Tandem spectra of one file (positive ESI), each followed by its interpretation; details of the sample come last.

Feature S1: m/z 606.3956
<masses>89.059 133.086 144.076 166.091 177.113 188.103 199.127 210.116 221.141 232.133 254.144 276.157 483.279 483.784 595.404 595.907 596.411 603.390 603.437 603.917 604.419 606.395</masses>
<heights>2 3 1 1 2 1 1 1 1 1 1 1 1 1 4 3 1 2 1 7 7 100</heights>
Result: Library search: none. No confident formula. Low-mass fragments fit 144.076 C5H10N3O2+, 133.086 C6H13O3+, 89.059 C4H9O2+. RT = 7.4 min

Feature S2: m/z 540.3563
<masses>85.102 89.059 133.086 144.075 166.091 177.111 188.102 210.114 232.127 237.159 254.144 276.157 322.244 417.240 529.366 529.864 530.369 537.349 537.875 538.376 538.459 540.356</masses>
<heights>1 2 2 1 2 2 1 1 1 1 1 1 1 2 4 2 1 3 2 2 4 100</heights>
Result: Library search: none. No confident formula. Low-mass fragments fit 133.086 C6H13O3+, 89.059 C4H9O2+. RT = 7.5 min

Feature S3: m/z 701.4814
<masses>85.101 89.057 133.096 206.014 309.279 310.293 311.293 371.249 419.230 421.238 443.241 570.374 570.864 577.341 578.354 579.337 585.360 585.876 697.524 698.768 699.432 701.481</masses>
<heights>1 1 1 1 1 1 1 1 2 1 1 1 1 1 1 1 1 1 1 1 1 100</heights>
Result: Ion formula probably C36H70NaO11+. A better scan would help confirm this. RT = 7.5 min

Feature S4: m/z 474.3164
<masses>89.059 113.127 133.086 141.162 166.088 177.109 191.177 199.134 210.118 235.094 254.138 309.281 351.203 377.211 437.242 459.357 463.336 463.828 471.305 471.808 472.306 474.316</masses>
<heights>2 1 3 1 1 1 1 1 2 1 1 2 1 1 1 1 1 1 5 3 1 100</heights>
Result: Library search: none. No confident formula. Low-mass fragments fit 133.086 C6H13O3+, 89.059 C4H9O2+. RT = 7.6 min

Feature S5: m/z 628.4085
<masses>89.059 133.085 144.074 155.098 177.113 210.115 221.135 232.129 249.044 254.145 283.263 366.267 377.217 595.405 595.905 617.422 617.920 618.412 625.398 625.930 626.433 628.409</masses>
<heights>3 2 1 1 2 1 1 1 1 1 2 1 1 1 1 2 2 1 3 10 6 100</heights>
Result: Ion formula probably C30H62NO10S+. A better scan would help confirm this. RT = 7.4 min

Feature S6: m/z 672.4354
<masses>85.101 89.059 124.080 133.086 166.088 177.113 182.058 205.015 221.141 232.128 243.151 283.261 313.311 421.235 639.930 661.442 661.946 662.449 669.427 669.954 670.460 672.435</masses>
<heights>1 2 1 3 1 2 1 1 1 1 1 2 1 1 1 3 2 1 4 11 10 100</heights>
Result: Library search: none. No confident formula. Low-mass fragments fit 133.086 C6H13O3+, 89.059 C4H9O2+, 85.101 C6H13+. RT = 7.4 min

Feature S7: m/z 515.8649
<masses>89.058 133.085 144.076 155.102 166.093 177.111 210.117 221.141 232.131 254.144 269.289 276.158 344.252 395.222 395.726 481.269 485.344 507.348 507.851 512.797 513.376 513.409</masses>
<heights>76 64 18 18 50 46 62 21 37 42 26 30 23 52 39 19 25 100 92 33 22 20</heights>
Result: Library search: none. No confident formula. Low-mass fragments fit 144.076 C5H10N3O2+, 133.085 C6H13O3+. RT = 7.5 min

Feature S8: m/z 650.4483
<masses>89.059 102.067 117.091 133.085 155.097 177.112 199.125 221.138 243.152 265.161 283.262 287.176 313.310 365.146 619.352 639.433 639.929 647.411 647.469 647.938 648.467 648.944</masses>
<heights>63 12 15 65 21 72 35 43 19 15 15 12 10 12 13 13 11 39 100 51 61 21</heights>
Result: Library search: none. No confident formula. Low-mass fragments fit 133.085 C6H13O3+, 117.091 C6H13O2+, 89.059 C4H9O2+. RT = 7.4 min

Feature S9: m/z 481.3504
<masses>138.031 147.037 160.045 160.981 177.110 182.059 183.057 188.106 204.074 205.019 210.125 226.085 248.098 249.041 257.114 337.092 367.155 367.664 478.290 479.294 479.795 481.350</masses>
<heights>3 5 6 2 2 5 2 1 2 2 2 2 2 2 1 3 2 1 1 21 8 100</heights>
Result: Ion formula C26H50NaO6+; adduct and structure open. Another ion of the same compound would help confirm this. RT = 7.6 min

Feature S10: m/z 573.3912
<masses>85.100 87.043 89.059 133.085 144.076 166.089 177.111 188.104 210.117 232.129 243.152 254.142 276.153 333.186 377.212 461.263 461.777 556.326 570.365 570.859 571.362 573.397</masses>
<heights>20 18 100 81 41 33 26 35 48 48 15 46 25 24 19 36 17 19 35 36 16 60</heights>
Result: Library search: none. No confident formula. Low-mass fragments fit 144.076 C5H10N3O2+, 133.085 C6H13O3+, 89.059 C4H9O2+, 87.043 C4H7O2+, 85.100 C6H13+. RT = 7.5 min

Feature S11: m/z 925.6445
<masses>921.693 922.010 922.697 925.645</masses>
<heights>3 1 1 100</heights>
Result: Ion formula probably C46H94NaO16+. Another ion of the same compound would help confirm this. RT = 7.6 min

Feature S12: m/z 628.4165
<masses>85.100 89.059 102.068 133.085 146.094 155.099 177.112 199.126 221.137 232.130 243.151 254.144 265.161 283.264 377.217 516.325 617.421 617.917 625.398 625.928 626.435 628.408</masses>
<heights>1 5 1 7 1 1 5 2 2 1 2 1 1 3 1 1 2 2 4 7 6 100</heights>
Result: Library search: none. No confident formula. Low-mass fragments fit 133.085 C6H13O3+, 85.100 C6H13+. RT = 7.4 min

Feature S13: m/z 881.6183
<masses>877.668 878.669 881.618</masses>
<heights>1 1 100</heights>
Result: Ion formula probably C44H90NaO15+. Another ion of the same compound would help confirm this. RT = 7.6 min

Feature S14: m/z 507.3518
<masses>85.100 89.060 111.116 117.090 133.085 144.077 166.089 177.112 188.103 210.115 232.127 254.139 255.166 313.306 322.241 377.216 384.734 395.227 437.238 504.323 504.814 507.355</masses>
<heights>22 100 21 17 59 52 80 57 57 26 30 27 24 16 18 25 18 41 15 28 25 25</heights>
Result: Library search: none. No confident formula. Low-mass fragments fit 117.090 C6H13O2+, 111.116 C8H15+, 85.100 C6H13+. RT = 7.5 min

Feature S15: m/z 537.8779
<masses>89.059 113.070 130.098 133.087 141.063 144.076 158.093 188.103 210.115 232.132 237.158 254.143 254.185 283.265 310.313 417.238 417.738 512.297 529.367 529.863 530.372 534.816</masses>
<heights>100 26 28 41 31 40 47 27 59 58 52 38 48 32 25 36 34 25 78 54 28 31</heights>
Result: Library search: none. No confident formula. Low-mass fragments fit 144.076 C5H10N3O2+, 89.059 C4H9O2+. RT = 7.5 min

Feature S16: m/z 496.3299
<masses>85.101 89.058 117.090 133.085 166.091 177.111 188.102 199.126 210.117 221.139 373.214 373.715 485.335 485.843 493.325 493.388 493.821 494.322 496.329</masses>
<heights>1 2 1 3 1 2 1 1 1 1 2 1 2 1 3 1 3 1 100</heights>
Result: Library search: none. No confident formula. Low-mass fragments fit 133.085 C6H13O3+, 117.090 C6H13O2+, 85.101 C6H13+. RT = 7.5 min

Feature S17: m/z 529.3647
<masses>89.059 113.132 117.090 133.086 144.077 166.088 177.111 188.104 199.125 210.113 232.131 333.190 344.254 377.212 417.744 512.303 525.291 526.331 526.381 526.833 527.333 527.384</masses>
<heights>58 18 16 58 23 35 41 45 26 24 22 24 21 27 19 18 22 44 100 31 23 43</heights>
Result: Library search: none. No confident formula. Low-mass fragments fit 117.090 C6H13O2+, 113.132 C8H17+. RT = 7.5 min

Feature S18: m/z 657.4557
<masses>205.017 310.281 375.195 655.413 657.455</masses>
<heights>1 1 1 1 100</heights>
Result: Ion formula probably C34H66NaO10+. A better scan would help confirm this. RT = 7.5 min

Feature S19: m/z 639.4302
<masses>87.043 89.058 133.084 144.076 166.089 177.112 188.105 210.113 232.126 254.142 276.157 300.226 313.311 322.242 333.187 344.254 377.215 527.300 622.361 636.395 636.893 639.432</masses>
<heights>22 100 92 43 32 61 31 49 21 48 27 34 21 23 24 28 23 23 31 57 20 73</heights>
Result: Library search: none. No confident formula. Low-mass fragments fit 144.076 C5H10N3O2+, 87.043 C4H7O2+. RT = 7.4 min

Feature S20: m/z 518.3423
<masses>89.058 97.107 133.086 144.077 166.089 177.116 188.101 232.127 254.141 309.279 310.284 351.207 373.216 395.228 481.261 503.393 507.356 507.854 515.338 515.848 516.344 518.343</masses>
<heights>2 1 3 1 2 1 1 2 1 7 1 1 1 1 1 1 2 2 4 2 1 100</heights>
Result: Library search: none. No confident formula. Low-mass fragments fit 133.086 C6H13O3+. RT = 7.5 min

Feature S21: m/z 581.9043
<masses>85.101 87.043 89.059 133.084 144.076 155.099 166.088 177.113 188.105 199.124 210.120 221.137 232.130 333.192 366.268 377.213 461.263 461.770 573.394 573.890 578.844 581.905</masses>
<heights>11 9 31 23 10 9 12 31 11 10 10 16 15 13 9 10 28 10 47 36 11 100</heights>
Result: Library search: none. No confident formula. Low-mass fragments fit 144.076 C5H10N3O2+, 89.059 C4H9O2+, 87.043 C4H7O2+, 85.101 C6H13+. RT = 7.5 min

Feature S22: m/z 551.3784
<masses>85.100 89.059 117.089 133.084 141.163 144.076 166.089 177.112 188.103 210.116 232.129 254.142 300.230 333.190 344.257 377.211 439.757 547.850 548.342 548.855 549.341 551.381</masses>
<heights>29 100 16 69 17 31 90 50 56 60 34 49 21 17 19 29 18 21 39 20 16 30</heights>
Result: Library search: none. No confident formula. Low-mass fragments fit 144.076 C5H10N3O2+, 141.163 C10H21+, 89.059 C4H9O2+, 85.100 C6H13+. RT = 7.5 min
